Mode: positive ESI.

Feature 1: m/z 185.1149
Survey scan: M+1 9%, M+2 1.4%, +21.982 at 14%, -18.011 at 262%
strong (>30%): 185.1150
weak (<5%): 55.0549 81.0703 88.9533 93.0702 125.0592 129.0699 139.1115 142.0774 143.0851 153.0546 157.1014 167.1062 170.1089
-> Not annotated. tR 5.9 min. Collision energy 40.

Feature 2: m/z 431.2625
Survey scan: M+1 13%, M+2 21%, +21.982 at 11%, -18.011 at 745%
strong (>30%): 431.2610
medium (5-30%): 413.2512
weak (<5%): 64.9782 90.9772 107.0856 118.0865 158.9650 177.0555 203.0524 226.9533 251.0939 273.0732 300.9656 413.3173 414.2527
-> Fragments with one fitting formula: 118.0865 C5H12NO2+, 107.0856 C8H11+. tR 5.9 min. Collision energy 40.

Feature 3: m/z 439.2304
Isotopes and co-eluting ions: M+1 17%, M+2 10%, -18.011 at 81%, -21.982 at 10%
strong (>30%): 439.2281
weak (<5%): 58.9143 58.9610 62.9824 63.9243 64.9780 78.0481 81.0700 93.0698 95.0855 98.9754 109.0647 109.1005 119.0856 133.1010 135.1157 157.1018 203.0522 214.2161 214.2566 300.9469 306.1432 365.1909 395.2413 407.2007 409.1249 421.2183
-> Neutral losses: CO2 to 395.2413. Fragments with one fitting formula: 157.1018 C12H13+, 133.1010 C10H13+, 119.0856 C9H11+, 95.0855 C7H11+, 93.0698 C7H9+, 81.0700 C6H9+. tR 5.9 min. Collision energy 40.

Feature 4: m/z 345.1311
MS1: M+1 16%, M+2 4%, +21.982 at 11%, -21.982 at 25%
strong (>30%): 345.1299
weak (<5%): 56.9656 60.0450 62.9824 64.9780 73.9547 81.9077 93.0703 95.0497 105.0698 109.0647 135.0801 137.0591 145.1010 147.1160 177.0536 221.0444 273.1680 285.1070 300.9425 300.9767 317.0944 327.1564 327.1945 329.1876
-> Ion formula probably C17H22NaO6+. tR 5.9 min. Collision energy 40.

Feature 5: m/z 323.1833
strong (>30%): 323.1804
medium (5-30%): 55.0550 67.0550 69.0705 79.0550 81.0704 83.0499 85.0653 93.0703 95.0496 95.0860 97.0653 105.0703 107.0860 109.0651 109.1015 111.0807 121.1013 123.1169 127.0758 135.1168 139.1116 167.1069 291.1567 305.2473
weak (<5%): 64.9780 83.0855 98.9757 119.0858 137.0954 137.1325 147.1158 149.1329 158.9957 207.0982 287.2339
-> Fragments with one fitting formula: 149.1329 C11H17+, 137.1325 C10H17+, 135.1168 C10H15+, 127.0758 C7H11O2+, 123.1169 C9H15+, 121.1013 C9H13+, 119.0858 C9H11+, 111.0807 C7H11O+, 109.1015 C8H13+, 109.0651 C7H9O+, 107.0860 C8H11+, 105.0703 C8H9+, 97.0653 C6H9O+, 95.0860 C7H11+, 95.0496 C6H7O+, 93.0703 C7H9+, 85.0653 C5H9O+, 83.0855 C6H11+, 83.0499 C5H7O+, 81.0704 C6H9+, 79.0550 C6H7+, 69.0705 C5H9+, 67.0550 C5H7+, 55.0550 C4H7+. The spectrum may be mixed. tR 5.9 min. Collision energy 40.

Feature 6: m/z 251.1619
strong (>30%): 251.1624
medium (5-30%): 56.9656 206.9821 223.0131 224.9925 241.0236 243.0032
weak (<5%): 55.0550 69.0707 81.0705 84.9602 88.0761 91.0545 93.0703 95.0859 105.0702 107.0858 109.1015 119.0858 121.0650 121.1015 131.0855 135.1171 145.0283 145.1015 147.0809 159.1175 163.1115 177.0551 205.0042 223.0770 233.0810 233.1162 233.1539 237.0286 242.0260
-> Fragments with one fitting formula: 109.1015 C8H13+, 95.0859 C7H11+, 88.0761 C4H10NO+, 81.0705 C6H9+, 69.0707 C5H9+, 55.0550 C4H7+. The spectrum may be mixed. tR 5.9 min. Collision energy 40.

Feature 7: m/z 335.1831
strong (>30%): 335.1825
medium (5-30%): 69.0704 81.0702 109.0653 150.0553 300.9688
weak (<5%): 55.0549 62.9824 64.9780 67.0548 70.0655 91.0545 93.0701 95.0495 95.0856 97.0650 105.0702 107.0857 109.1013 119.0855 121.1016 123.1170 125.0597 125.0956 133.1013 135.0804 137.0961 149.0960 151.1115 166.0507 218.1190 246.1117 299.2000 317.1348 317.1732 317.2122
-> Fragments with one fitting formula: 133.1013 C10H13+, 123.1170 C9H15+, 121.1016 C9H13+, 119.0855 C9H11+, 109.1013 C8H13+, 109.0653 C7H9O+, 107.0857 C8H11+, 105.0702 C8H9+, 97.0650 C6H9O+, 95.0856 C7H11+, 95.0495 C6H7O+, 93.0701 C7H9+, 91.0545 C7H7+, 81.0702 C6H9+, 70.0655 C4H8N+, 69.0704 C5H9+, 67.0548 C5H7+, 55.0549 C4H7+. Often a marker: 91.0545 (benzyl or tropylium), 70.0655 (proline immonium); isomers are possible. The spectrum may be mixed. tR 5.9 min. Collision energy 40.

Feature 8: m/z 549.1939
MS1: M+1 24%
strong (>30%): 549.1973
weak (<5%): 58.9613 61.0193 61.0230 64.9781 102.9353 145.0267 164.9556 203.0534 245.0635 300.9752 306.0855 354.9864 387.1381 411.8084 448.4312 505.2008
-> Ion formula probably C25H34NaO12+. A better scan would help confirm this. tR 5.9 min. Collision energy 40.

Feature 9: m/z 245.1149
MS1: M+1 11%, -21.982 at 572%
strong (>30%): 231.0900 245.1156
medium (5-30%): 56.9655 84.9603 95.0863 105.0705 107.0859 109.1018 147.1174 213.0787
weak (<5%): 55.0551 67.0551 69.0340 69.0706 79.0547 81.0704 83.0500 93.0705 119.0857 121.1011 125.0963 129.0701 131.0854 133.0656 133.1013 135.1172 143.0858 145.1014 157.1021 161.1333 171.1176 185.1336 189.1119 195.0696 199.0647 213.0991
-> Fragments with one fitting formula: 161.1333 C12H17+, 147.1174 C11H15+, 145.1014 C11H13+, 133.1013 C10H13+, 131.0854 C10H11+, 121.1011 C9H13+, 119.0857 C9H11+, 109.1018 C8H13+, 107.0859 C8H11+, 105.0705 C8H9+, 95.0863 C7H11+, 93.0705 C7H9+, 81.0704 C6H9+, 79.0547 C6H7+, 69.0706 C5H9+, 67.0551 C5H7+, 55.0551 C4H7+. tR 5.9 min. Collision energy 40.

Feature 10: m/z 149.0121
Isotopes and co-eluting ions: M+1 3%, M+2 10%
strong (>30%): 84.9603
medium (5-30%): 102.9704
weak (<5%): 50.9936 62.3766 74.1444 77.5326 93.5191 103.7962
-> Likely calcium adduct ion: CaC3H9O4+. A better scan would help confirm this. tR 5.9 min. Collision energy 40.

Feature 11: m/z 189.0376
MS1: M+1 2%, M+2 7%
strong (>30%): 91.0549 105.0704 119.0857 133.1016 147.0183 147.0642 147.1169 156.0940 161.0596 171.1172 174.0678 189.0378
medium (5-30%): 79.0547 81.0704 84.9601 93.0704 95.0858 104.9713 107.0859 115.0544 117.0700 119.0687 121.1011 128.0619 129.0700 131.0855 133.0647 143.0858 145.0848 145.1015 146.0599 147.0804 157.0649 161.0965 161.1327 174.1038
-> Fragments with one fitting formula: 129.0700 C10H9+, 117.0700 C9H9+, 115.0544 C9H7+, 91.0549 C7H7+. Often a marker: 91.0549 (benzyl or tropylium); isomers are possible. tR 5.9 min. Collision energy 40.

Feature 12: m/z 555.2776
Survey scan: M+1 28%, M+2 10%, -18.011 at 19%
strong (>30%): 555.2766 [C26H44NaO11+ precursor]
medium (5-30%): 64.9781 216.2760 393.2282 [C22H33O6+]
weak (<5%): 58.9611 62.9824 67.0551 [C5H7+] 69.0703 [C5H9+] 75.9479 79.0550 [C6H7+] 80.9639 81.0702 [C6H9+] 85.0290 [C4H5O2+] 93.0703 [C7H9+] 95.0493 [C6H7O+] 95.0859 [C7H11+] 107.0860 [C8H11+] 127.0389 [C6H7O3+] 135.0806 [C9H11O+] 137.0598 [C8H9O2+] 185.0436 239.0938 300.9665 356.4180 375.2136 [C20H32NaO5+] 475.2686 [C25H40NaO7+ loss of CH4O4] 493.2766 [C25H42NaO8+ loss of CH2O3] 497.2377 536.5056 537.2688 [C26H42NaO10+ loss of H2O] 537.5099
-> Ion formula probably C26H44NaO11+. tR 5.9 min. Collision energy 40.

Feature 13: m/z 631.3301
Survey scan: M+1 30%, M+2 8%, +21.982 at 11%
strong (>30%): 631.3298 [C29H52NaO13+ precursor]
medium (5-30%): 245.0629 [C8H14NaO7+] 289.0533 [C9H14NaO9+] 365.2668 [C20H38NaO4+] 383.2771 [C20H40NaO5+] 587.3395 [C28H52NaO11+ loss of CO2]
weak (<5%): 197.1741 203.0534 [C6H12NaO6+] 227.0530 257.7859 271.0415 300.9573 315.0129 527.3215 545.3289 [C26H50NaO10+ loss of C3H2O3] 552.2062 569.3328 [C28H50NaO10+ loss of CH2O3] 588.3388 595.3103 613.3204 [C29H50NaO12+ loss of H2O]
-> Ion C29H52NaO13+, likely [M+Na]+ of C29H52O13; structure open. tR 5.9 min. Collision energy 40.

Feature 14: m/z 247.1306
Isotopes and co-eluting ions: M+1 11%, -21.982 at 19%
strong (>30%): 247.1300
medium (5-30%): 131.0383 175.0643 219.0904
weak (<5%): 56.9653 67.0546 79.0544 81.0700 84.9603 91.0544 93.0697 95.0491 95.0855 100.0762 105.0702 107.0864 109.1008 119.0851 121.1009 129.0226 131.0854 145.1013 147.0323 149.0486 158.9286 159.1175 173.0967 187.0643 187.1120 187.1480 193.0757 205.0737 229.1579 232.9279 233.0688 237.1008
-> Ion C13H20NaO3+, likely [M+Na]+ of C13H20O3; structure open. tR 5.9 min. Collision energy 40.

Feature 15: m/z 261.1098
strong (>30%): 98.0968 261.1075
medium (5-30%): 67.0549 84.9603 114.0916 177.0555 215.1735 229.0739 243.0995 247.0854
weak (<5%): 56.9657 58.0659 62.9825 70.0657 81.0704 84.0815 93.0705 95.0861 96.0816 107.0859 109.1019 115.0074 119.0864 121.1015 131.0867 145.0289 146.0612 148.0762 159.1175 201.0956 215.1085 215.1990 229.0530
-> Ion formula probably C13H18NaO4+. This spectrum alone may not be enough to confirm it. The spectrum may be mixed. tR 5.9 min. Collision energy 40.

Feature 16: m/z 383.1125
strong (>30%): 351.0857 [C20H15O6+ loss of CH4O] 383.1124 [C21H19O7+ precursor]
medium (5-30%): 64.9781 81.0705 [C6H9+] 95.0494 [C6H7O+] 95.0861 [C7H11+] 109.0649 [C7H9O+] 109.1017 206.0727 215.1195 215.1452 234.0689 [C16H10O2+•] 235.0757 [C16H11O2+] 262.0630 [C17H10O3+•] 263.0699 [C17H11O3+] 277.0864 [C18H13O3+] 292.0746 305.0810 [C19H13O4+ loss of C2H6O3] 308.0691 [C18H12O5+•] 321.0774 [C19H13O5+ loss of C2H6O2] 322.0830 323.0894 333.0766 [C20H13O5+ loss of CH6O2] 336.0637 351.2146 352.0919 365.1942
-> Ion formula probably C21H19O7+. The spectrum may be mixed. tR 5.9 min. Collision energy 40.

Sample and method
Organism: Triticum aestivum
Mass spectrometer: Thermo Q Exactive HF-X Orbitrap
Extract: 80% methanol
Strain: Zhengmai 7698
Method: positive polarity, C18
Material: grain
Sample: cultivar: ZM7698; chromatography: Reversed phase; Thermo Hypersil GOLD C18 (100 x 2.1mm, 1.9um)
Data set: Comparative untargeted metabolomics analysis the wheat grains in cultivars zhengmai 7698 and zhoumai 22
